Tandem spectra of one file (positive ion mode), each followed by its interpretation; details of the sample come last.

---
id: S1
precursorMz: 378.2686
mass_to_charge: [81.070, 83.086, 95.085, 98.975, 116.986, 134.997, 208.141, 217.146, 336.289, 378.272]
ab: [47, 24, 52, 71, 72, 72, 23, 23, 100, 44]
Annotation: Fragments with one fitting formula: 95.085 C7H11+, 83.086 C6H11+, 81.070 C6H9+. No formula scored well. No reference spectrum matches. Retention time: 672 s.

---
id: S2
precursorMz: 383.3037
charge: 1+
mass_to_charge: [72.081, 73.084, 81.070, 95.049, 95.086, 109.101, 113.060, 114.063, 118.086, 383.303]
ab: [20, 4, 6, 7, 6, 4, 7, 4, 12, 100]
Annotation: Fragments with one fitting formula: 118.086 C5H12NO2+, 113.060 C6H9O2+, 109.101 C8H13+, 95.086 C7H11+, 95.049 C6H7O+, 81.070 C6H9+, 72.081 C4H10N+. No formula scored well. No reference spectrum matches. Retention time: 673 s.

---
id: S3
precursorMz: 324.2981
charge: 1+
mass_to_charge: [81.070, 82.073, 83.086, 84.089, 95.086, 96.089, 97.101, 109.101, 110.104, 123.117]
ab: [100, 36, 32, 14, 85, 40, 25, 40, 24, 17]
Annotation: Ion C21H39O2+, likely [M+H]+ of C21H38O2; structure open. The selected precursor is its M+1 isotope peak. Retention time: 674 s.

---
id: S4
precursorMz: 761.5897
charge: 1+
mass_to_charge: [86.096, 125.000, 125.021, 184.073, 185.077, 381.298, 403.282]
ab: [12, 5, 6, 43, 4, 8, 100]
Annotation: Tentative composition C42H83NO8P+. The selected precursor is its M+1 isotope peak. Retention time: 674 s.

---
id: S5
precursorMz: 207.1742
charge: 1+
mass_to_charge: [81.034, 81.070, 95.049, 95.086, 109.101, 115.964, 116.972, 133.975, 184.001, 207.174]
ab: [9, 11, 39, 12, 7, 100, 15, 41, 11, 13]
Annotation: Tentative composition C14H23O+. Some main peaks are unassigned, so the spectrum may be mixed. Retention time: 675 s.

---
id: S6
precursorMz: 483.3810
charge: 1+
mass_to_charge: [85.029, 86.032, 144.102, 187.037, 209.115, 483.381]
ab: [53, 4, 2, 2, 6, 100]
assignment: ["C4H5O2+", null, null, "C9H8NaO3+", "C10H18NaO3+", "C30H52NaO3+ (precursor)"]
Annotation: Tentative composition C30H52NaO3+. Retention time: 677 s.

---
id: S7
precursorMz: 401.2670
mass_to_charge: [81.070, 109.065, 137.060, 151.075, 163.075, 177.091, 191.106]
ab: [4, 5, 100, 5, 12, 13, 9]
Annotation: Tentative formulas, best first: C23H38NaO4+, score 0.34. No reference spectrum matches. Retention time: 678 s.

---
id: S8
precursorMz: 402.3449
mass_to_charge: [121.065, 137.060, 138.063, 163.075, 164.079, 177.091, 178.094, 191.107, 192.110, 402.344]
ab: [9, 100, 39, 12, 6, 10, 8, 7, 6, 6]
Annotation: Composition C27H45O2+; not identified further. The selected precursor is its M+1 isotope peak. Retention time: 680 s.

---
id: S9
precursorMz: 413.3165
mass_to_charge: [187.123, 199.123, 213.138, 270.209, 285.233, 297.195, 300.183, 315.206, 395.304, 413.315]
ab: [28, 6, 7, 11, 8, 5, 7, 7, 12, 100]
assignment: ["C12H15N2+", "C13H15N2+", "C14H17N2+", "C18H26N2+•", "C19H29N2+ loss of C7H12O2", "C19H25N2O+ loss of C7H16O", "C18H24N2O2+•", "C19H27N2O2+ loss of C7H14", null, "C26H41N2O2+ (precursor)"]
Annotation: Tentative composition C26H41N2O2+. Retention time: 681 s.

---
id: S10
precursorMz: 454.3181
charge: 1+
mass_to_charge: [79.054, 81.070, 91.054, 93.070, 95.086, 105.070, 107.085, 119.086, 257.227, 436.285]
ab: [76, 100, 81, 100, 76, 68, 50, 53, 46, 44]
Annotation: Fragments with one fitting formula: 119.086 C9H11+, 107.085 C8H11+, 105.070 C8H9+, 95.086 C7H11+, 93.070 C7H9+, 91.054 C7H7+, 81.070 C6H9+, 79.054 C6H7+. Often a marker: 91.054 (benzyl or tropylium); isomers are possible. No formula scored well. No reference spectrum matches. Retention time: 683 s.

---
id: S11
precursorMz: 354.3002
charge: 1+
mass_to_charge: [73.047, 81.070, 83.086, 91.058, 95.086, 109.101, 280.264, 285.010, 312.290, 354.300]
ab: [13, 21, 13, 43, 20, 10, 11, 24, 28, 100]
assignment: [null, "C6H9+", "C6H11+", null, "C7H11+", "C8H13+", "C18H34NO+ loss of C3H6O2", null, "C19H38NO2+ loss of C2H2O", "C21H40NO3+ (precursor)"]
Annotation: Tentative composition C21H40NO3+. This ion alone may not settle the call. Retention time: 684 s.

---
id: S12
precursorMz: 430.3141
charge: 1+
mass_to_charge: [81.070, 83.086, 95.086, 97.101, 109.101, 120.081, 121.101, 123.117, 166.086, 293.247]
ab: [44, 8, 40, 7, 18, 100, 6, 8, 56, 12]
assignment: ["C6H9+", "C6H11+", "C7H11+", "C7H13+", "C8H13+", null, null, null, "C9H12NO2+", "C19H33O2+ loss of C4H11NO4"]
Annotation: Tentative composition C23H44NO6+. Retention time: 686 s.

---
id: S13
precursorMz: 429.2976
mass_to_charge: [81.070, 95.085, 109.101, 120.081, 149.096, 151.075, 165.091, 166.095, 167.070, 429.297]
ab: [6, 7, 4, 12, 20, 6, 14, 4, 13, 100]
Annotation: Fragments with one fitting formula: 149.096 C10H13O+, 120.081 C8H10N+, 109.101 C8H13+, 95.085 C7H11+, 81.070 C6H9+. Often a marker: 120.081 (phenylalanine immonium); isomers are possible. No formula scored well. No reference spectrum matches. Retention time: 689 s.

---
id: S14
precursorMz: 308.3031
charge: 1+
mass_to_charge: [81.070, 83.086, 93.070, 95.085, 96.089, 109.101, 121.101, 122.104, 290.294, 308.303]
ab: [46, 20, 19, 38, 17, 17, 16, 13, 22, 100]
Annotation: Tentative composition C21H39O+. The selected precursor is its M+1 isotope peak. Retention time: 694 s.

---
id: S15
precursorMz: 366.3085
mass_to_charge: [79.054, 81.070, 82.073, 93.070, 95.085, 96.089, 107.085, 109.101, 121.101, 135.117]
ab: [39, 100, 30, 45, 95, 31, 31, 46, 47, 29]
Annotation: Tentative composition C23H41O3+. The selected precursor is its M+1 isotope peak. Retention time: 695 s.

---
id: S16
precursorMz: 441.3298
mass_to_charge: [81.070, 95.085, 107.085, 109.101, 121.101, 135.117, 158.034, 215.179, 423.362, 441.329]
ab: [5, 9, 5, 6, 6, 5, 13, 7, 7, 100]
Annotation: Fragments with one fitting formula: 109.101 C8H13+, 107.085 C8H11+, 95.085 C7H11+, 81.070 C6H9+. No formula scored well. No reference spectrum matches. Retention time: 697 s.

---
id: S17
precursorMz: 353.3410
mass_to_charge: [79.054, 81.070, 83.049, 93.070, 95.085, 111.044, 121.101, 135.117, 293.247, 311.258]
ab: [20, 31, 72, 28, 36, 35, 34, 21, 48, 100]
assignment: ["C6H7+", "C6H9+", "C5H7O+", "C7H9+", "C7H11+", null, null, null, null, null]
Annotation: Tentative composition C23H45O2+. The call may need more than this one scan. Retention time: 701 s.

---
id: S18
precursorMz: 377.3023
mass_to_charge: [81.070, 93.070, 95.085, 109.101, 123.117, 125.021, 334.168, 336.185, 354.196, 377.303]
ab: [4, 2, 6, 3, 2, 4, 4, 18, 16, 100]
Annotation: Fragments with one fitting formula: 109.101 C8H13+, 95.085 C7H11+, 93.070 C7H9+, 81.070 C6H9+. No formula scored well. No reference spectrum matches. Retention time: 701 s.

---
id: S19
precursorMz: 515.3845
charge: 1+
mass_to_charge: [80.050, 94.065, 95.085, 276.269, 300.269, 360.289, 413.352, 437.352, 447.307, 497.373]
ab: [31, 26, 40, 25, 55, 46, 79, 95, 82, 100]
assignment: ["C5H6N+", "C6H8N+", "C7H11+", "C19H34N+", "C21H34N+", "C23H38NO2+ loss of C8H13NO2", "C27H45N2O+ loss of C4H6O3", "C29H45N2O+ loss of C2H6O3", null, "C31H49N2O3+ loss of H2O"]
Annotation: Tentative composition C31H51N2O4+. Retention time: 702 s.

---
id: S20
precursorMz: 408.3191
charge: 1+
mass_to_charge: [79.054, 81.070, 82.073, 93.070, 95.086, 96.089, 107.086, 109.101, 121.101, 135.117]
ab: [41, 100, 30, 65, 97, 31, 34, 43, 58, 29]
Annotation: Fragments with one fitting formula: 109.101 C8H13+, 107.086 C8H11+, 95.086 C7H11+, 93.070 C7H9+, 81.070 C6H9+, 79.054 C6H7+. No formula scored well. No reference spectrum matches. Retention time: 703 s.

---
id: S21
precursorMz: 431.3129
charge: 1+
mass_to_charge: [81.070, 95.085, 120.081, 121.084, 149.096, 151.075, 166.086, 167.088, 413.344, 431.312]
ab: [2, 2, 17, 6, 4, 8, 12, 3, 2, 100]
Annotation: Fragments with one fitting formula: 151.075 C9H11O2+, 149.096 C10H13O+, 120.081 C8H10N+, 95.085 C7H11+, 81.070 C6H9+. Often a marker: 120.081 (phenylalanine immonium); isomers are possible. Tentative formulas, best first: C22H43N2O6+, score 0.09. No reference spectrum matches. Retention time: 704 s.

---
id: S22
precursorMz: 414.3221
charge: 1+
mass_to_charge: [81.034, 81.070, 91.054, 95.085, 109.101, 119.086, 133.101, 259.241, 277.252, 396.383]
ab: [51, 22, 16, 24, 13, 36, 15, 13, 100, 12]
assignment: ["C5H5O+", "C6H9+", "C7H7+", "C7H11+", "C8H13+", "C9H11+", null, null, "C19H33O+ loss of C4H11NO4", null]
Annotation: Ion C23H44NO5+, likely [M+NH4]+ of C23H40O5; structure open. Retention time: 706 s.

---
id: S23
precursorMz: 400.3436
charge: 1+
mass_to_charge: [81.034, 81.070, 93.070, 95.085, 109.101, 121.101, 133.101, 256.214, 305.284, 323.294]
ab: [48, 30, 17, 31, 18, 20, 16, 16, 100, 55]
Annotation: Tentative formulas, best first: C23H46NO4+, score 0.50. Under C23H46NO4+: fragment formulas: 323.294 C21H39O2+, 305.284 C21H37O+, 109.101 C8H13+, 95.085 C7H11+, 93.070 C7H9+, 81.070 C6H9+, 81.034 C5H5O+. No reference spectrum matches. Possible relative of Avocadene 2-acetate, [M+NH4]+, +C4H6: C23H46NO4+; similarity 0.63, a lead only. Retention time: 709 s.

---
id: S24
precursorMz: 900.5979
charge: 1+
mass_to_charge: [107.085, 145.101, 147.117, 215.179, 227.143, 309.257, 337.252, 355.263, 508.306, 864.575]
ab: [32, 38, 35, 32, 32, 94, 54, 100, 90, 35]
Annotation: Mass differences fit 2 H2O to 864.575. Fragments with one fitting formula: 147.117 C11H15+, 145.101 C11H13+, 107.085 C8H11+. No formula scored well. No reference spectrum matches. Retention time: 711 s.

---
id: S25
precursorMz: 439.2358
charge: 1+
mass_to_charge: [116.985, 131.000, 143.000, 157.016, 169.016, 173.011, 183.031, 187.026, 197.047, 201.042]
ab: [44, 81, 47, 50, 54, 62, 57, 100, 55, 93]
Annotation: No formula scored well. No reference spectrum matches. Retention time: 711 s.

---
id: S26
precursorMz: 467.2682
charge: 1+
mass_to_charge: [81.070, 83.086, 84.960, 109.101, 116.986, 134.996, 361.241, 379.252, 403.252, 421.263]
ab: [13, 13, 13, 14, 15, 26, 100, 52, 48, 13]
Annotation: Mass differences fit CH2O2 to 421.263, CH2O2 + H2O to 403.252. Fragments with one fitting formula: 109.101 C8H13+, 83.086 C6H11+, 81.070 C6H9+. No formula scored well. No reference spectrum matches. Retention time: 713 s.

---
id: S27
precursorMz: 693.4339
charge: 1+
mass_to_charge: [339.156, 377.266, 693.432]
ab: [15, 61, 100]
assignment: ["C19H24NaO4+", "C21H38NaO4+", "C40H62NaO8+ (precursor)"]
Annotation: Tentative composition C40H62NaO8+. Retention time: 715 s.

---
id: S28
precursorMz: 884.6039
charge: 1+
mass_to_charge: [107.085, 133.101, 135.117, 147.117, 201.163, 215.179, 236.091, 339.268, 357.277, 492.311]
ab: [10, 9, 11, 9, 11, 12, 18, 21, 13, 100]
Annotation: Fragments with one fitting formula: 147.117 C11H15+, 107.085 C8H11+. No formula scored well. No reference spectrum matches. Retention time: 715 s.

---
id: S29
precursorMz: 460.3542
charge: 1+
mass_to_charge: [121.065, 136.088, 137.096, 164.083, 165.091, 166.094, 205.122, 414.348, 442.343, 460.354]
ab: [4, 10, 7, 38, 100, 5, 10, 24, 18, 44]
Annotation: Mass differences fit H2O to 442.343, CH2O2 to 414.348. Tentative formulas, best first: C27H46N3O3+, score 0.70; C25H51NO4P+, score 0.29. If right, neutral C27H45N3O3, [M+H]+. Under C27H46N3O3+: fragment formulas: 442.343 C27H44N3O2+, 414.348 C26H44N3O+, 205.122 C13H17O2+, 165.091 C10H13O2+, 137.096 C9H13O+, 121.065 C8H9O+. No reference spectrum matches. Retention time: 716 s.

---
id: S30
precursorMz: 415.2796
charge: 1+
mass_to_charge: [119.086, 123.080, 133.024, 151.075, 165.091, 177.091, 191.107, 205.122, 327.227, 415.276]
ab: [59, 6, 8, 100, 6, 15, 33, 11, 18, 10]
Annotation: Fragments with one fitting formula: 151.075 C9H11O2+, 123.080 C8H11O+, 119.086 C9H11+. Tentative formulas, best first: C21H39N2O6+, score 0.29. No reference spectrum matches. Retention time: 719 s.

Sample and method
Organisms in the study include: Homo sapiens, Solanum lycopersicum
MS platform: Q Exactive
Material: human fecal extract
Group: mixture percent fecal 1_fecal 2_tomato_serum: 100_0_0_0
Method: C18 chromatography, positive mode, Q Exactive
Extract: 70/30 methanol/water, SPE
Data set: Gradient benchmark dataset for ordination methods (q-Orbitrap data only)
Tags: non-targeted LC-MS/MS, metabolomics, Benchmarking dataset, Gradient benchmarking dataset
